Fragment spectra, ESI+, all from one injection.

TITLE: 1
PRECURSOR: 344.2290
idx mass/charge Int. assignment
1 89.060 10000 C4H9O2+ (*CCOCCO)
2 105.033 3286 C7H5O+
3 107.069 767 C4H11O3+ (*OCCOCCO)
4 125.060 725 C7H9O2+
5 133.086 9946 C6H13O3+ (*CCOCCOCCO)
6 134.088 908
7 153.054 1299 C8H9O3+
8 154.061 704
9 163.074 3113 C10H11O2+
10 164.078 549
11 177.113 2744 C8H17O4+ (*CCOCCOCCOCCO)
12 185.082 1809 C9H13O4+
13 189.039 496
14 211.077 1372
15 239.151 587 C10H23O6+ (*OCCOCCOCCOCCOCCO)
16 241.038 503
17 327.202 1749 C14H31O8+ (NH3 lost)
18 342.203 609
Assignment: Likely heptaethylene glycol, OCCOCCOCCOCCOCCOCCOCCO (C14H30O8, [M+NH4]+). Retention time: 2.6 min.
Possible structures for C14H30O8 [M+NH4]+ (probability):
  heptaethylene glycol, OCCOCCOCCOCCOCCOCCOCCO: 0.89
  something else: 0.11

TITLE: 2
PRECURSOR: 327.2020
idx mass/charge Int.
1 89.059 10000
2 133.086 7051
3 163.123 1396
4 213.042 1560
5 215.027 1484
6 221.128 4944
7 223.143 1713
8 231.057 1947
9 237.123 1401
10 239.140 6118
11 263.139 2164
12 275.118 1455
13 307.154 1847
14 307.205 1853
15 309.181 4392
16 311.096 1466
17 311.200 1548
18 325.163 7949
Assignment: Tentatively heptaethylene glycol, OCCOCCOCCOCCOCCOCCOCCO (C14H30O8, [M+H]+). Much of the strong signal is not assigned to this ion. Retention time: 2.6 min.

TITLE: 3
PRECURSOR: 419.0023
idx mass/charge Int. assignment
1 85.029 2861 C4H5O2+
2 127.039 2695
3 146.999 2312 C9H4Cl+
4 158.997 2974
5 163.017 3120
6 177.008 3198
7 182.997 3965
8 189.007 2449
9 201.007 6724
10 219.018 10000
11 221.019 5376
12 236.985 5586
13 237.029 7798
14 238.985 7349 C6H10Cl2NaO4+
15 240.983 3464 C11H7Cl2O2+
16 254.996 2510
17 309.006 3694 C9H16Cl3O5+
18 419.005 6582 C12H19Cl3NaO8+ precursor
Assignment: Best ion formula, uncertain: C12H19Cl3NaO8+. A better scan would help confirm this. Retention time: 2.6 min.
Possible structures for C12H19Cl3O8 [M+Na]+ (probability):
  Sucralose, OCC1OC(OC2(CCl)OC(CCl)C(O)C2O)C(O)C(O)C1Cl: 0.26
  OCC1(OC2OC(CCl)C(Cl)C(O)C2O)OC(CCl)C(O)C1O: 0.08
  OCC1OC(CCl)(OC2OC(CCl)C(Cl)C(O)C2O)C(O)C1O: 0.06
  OC1C(CCl)OC(OC2(CCl)OC(CCl)C(O)C2O)C(O)C1O: 0.06
  CC1(OC2OC(CO)C(Cl)C(O)C2O)OC(C(Cl)Cl)C(O)C1O: 0.03
  something else: 0.51

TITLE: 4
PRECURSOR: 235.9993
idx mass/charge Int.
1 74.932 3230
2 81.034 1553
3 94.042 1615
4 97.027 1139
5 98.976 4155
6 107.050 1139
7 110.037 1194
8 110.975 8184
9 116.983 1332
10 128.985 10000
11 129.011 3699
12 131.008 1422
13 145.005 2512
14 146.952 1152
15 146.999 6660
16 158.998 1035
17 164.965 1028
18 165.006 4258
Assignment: Reads as calcium adduct ion (CaC6H11NO4Cl+). Retention time: 2.6 min.

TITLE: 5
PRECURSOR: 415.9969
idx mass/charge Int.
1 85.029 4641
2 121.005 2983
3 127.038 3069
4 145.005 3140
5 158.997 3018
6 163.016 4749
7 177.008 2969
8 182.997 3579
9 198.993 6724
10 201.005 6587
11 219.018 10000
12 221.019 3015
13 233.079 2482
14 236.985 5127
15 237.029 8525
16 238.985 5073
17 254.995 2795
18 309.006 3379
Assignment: Reads as metal adduct ion. Retention time: 2.6 min.

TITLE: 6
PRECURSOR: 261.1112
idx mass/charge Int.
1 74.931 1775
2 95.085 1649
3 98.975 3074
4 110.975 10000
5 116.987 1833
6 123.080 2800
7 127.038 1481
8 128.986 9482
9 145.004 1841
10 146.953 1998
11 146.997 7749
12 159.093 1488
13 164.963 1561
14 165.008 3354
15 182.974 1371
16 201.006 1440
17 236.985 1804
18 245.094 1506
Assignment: Reads as calcium adduct ion (CaC7H22N2O4Na+). Retention time: 2.7 min.

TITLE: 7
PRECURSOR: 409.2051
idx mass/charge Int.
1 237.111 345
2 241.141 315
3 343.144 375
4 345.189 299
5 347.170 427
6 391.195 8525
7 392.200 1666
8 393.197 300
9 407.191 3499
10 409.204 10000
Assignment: Neutral losses: H2O to 391.195. Formula candidates: C23H26FN4O2+ (91% of fragment height). If right, neutral C23H25FN4O2, [M+H]+. Assuming C23H26FN4O2+: main product ions: 391.195 C23H24FN4O+, 347.170 C21H20FN4+, 237.111 C14H13N4+. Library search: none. Retention time: 2.7 min.

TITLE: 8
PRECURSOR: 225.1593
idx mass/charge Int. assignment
1 95.061 956 C5H7N2+
2 96.068 2360
3 109.076 1085 C6H9N2+
4 110.083 335
5 174.986 371
6 179.155 3284 C11H19N2+ (CH2O2 lost)
7 180.158 304
8 207.150 10000 C12H19N2O+ (H2O lost)
9 208.153 972
10 225.161 2269 C12H21N2O2+ precursor
Assignment: Tentatively 8-(1-methylimidazol-2-yl)octanoic acid, Cn1ccnc1CCCCCCCC(=O)O (C12H20N2O2, [M+H]+). Retention time: 2.7 min.
Possible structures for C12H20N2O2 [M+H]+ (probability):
  8-(1-methylimidazol-2-yl)octanoic acid, Cn1ccnc1CCCCCCCC(=O)O: 0.50
  something else: 0.50

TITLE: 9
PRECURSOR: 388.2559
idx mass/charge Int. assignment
1 87.044 331
2 89.060 8740 C4H9O2+ (*CCOCCO)
3 90.063 386
4 133.086 10000 C6H13O3+ (*CCOCCOCCO)
5 134.089 580
6 177.113 2737 C8H17O4+ (*CCOCCOCCOCCO)
7 327.200 358
8 371.229 1583 C16H35O9+ (NH3 lost)
Assignment: Likely Octaethylene glycol, OCCOCCOCCOCCOCCOCCOCCOCCO (C16H34O9, [M+NH4]+). Retention time: 2.8 min.
Possible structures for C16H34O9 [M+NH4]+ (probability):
  Octaethylene glycol, OCCOCCOCCOCCOCCOCCOCCOCCO: 0.88
  something else: 0.12

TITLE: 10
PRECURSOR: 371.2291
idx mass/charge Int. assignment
1 89.060 10000 C4H9O2+
2 90.063 1193
3 121.064 3159 C8H9O+
4 133.086 7871 C6H13O3+
5 134.087 1033
6 161.095 914 C11H13O+
7 177.113 2761 C8H17O4+
8 179.108 1591 C11H15O2+
9 205.093 1311
10 211.147 914
11 215.059 1157
12 233.072 1559
13 239.174 867
14 285.106 1213
15 351.193 1693
16 353.212 1436
17 369.157 1276
18 369.193 4048
Assignment: Tentatively Octaethylene glycol, OCCOCCOCCOCCOCCOCCOCCOCCO (C16H34O9, [M+H]+). A better scan would help confirm this. Retention time: 2.8 min.
Possible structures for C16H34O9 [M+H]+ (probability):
  Octaethylene glycol, OCCOCCOCCOCCOCCOCCOCCOCCO: 0.64
  something else: 0.36

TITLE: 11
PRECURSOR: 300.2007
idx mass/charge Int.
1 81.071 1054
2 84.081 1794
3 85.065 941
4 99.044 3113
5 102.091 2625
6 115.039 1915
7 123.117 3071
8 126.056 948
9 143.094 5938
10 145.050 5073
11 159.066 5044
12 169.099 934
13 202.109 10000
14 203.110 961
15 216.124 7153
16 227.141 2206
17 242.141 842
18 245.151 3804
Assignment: Small ions: 84.081 C5H10N+, 81.071 C6H9+. Possible markers: 84.081 (lysine or pipecolate immonium). No formula scored well. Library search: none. Retention time: 2.8 min.

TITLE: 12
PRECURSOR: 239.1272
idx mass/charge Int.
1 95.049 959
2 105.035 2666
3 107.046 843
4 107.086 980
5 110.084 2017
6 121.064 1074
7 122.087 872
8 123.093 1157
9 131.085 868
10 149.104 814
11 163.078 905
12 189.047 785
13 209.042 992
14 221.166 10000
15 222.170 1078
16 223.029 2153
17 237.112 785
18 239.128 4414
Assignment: Best ion formula, uncertain: C13H19O4+. A better scan would help confirm this. Much of the strong signal is not assigned to this ion. Retention time: 2.9 min.

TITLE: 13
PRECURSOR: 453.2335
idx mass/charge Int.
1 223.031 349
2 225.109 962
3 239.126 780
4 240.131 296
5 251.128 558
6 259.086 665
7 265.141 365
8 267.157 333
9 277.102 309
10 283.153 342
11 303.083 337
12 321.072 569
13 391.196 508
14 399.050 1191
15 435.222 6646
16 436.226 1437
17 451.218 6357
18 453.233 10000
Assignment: Neutral losses: H2O to 435.222. Formula candidates: C21H33N4O7+ (74% of fragment height). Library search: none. Retention time: 2.9 min.

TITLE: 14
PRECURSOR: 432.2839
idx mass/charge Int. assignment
1 87.045 411 C4H7O2+
2 89.060 7905 C4H9O2+ (*CCOCCO)
3 133.087 10000 C6H13O3+ (*CCOCCOCCO)
4 134.090 747
5 177.113 3394 C8H17O4+ (*CCOCCOCCOCCO)
6 178.116 357
7 213.046 338
8 221.140 547 C10H21O5+ (*CCOCCOCCOCCOCCO)
9 231.056 877
10 249.067 777
11 371.229 313
12 415.257 1519 C18H39O10+ (NH3 lost)
13 416.257 344
Assignment: Likely Nonaethylene glycol, OCCOCCOCCOCCOCCOCCOCCOCCOCCO (C18H38O10, [M+NH4]+). Class: Organooxygen compounds. Retention time: 3.0 min.
Possible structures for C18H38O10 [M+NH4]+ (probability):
  Nonaethylene glycol, OCCOCCOCCOCCOCCOCCOCCOCCOCCO: 0.86
  something else: 0.14

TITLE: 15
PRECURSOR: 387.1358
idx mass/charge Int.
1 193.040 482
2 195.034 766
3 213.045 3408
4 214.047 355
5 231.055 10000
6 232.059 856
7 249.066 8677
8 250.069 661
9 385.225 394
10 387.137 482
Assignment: Reads as metal adduct ion. Retention time: 3.0 min.

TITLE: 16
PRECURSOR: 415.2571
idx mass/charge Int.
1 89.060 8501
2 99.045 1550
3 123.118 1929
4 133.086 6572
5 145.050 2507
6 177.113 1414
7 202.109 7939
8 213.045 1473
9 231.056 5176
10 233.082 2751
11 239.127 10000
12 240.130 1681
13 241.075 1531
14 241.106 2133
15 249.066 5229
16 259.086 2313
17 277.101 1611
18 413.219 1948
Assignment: The ion is C18H39O10+. A better scan would help confirm this. Much of the strong signal is not assigned to this ion. Retention time: 3.0 min.

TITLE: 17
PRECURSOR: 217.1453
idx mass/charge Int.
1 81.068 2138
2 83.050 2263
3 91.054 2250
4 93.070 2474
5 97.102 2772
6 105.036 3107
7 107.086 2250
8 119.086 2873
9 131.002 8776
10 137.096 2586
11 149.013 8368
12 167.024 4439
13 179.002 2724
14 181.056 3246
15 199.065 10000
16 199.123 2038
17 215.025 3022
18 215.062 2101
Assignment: Best ion formula, uncertain: C11H21O4+. Much of the strong signal is not assigned to this ion. Retention time: 3.1 min.

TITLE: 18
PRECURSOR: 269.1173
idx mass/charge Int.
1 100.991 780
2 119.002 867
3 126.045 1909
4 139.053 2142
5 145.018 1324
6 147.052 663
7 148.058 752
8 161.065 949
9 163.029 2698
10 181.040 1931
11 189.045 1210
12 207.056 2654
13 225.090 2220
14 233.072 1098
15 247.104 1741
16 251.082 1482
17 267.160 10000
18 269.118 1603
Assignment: Best ion formula, uncertain: C15H18NaO3+. This ion alone may not settle the call. Much of the strong signal is not assigned to this ion. Retention time: 3.1 min.

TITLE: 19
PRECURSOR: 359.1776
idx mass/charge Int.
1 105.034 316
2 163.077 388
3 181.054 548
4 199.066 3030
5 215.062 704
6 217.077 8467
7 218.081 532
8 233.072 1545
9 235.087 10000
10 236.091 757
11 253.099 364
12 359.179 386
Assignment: Formula candidates: C20H24FN2O3+ (90% of fragment height). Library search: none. Retention time: 3.1 min.

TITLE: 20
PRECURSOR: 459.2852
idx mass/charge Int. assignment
1 87.046 545 C4H7O2+
2 89.060 10000 C4H9O2+ (*CCOCCO)
3 90.063 460
4 123.117 663 C9H15+
5 133.087 9062 C6H13O3+ (*CCOCCOCCO)
6 134.090 1071
7 167.072 504 C9H11O3+
8 177.113 2898 C8H17O4+ (*CCOCCOCCOCCO)
9 227.129 517 C12H19O4+
10 233.079 711 C13H13O4+
11 246.136 1124
12 249.117 1903
13 251.127 475 C14H19O4+
14 253.108 732
15 253.141 789
16 320.105 778
17 456.291 611
18 457.255 560
Assignment: Likely decaethylene glycol, OCCOCCOCCOCCOCCOCCOCCOCCOCCOCCO (C20H42O11, [M+H]+). Class: Organooxygen compounds. Retention time: 3.1 min.
Possible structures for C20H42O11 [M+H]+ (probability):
  decaethylene glycol, OCCOCCOCCOCCOCCOCCOCCOCCOCCOCCO: 0.83
  something else: 0.17

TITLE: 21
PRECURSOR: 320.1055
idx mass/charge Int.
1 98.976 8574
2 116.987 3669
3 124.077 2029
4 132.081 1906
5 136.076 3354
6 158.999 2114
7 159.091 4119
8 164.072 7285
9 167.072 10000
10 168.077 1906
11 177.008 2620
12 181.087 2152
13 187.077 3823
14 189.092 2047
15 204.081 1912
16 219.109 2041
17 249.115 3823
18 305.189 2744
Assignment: Reads as calcium adduct ion (CaC14H20N2O4+). Retention time: 3.1 min.

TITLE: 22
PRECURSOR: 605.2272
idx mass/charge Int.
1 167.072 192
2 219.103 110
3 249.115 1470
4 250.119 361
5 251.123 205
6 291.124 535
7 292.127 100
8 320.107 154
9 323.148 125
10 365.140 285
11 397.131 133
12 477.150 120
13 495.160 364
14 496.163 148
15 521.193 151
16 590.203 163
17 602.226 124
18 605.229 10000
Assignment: The ion is C28H38NaO13+. Retention time: 3.1 min.

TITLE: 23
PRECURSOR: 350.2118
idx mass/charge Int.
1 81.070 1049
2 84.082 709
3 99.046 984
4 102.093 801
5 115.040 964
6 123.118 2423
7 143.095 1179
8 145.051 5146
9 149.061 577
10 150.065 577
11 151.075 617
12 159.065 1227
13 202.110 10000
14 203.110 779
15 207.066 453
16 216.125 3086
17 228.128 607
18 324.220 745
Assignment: Small ions: 123.118 C9H15+, 99.046 C5H7O2+, 84.082 C5H10N+. Formula candidates: C15H32N3O4S+ (96% of fragment height). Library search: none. Retention time: 3.2 min.

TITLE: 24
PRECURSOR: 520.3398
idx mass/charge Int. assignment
1 87.045 457 C4H7O2+
2 89.061 6870 C4H9O2+ (*CCOCCO)
3 90.064 381
4 131.071 334
5 133.087 10000 C6H13O3+ (*CCOCCOCCO)
6 134.091 801
7 175.099 314
8 177.114 4014 C8H17O4+ (*CCOCCOCCOCCO)
9 178.117 390
10 221.141 673
11 267.160 349
12 291.124 345
13 503.313 1882
14 504.318 511
Assignment: Likely undecaethylene glycol, OCCOCCOCCOCCOCCOCCOCCOCCOCCOCCOCCO (C22H46O12, [M+NH4]+). Retention time: 3.2 min.
Possible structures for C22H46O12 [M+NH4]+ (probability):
  undecaethylene glycol, OCCOCCOCCOCCOCCOCCOCCOCCOCCOCCOCCO: 0.85
  something else: 0.15

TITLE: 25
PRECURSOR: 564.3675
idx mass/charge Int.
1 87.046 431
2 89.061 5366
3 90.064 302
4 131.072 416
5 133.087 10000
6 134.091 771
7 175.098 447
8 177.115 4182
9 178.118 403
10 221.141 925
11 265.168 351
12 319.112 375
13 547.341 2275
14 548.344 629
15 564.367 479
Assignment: Neutral losses: NH3 to 547.341. Small ions: 89.061 C4H9O2+. Possible markers: 89.061 (polyethylene glycol unit). Formula candidates: C30H50N3O7+ (97% of fragment height); C27H54N3O7S+ (100% of fragment height). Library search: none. Retention time: 3.3 min.

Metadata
Species: Homo sapiens
Instrument: impact
Method: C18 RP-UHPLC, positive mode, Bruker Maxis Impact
Material: Urine
Title: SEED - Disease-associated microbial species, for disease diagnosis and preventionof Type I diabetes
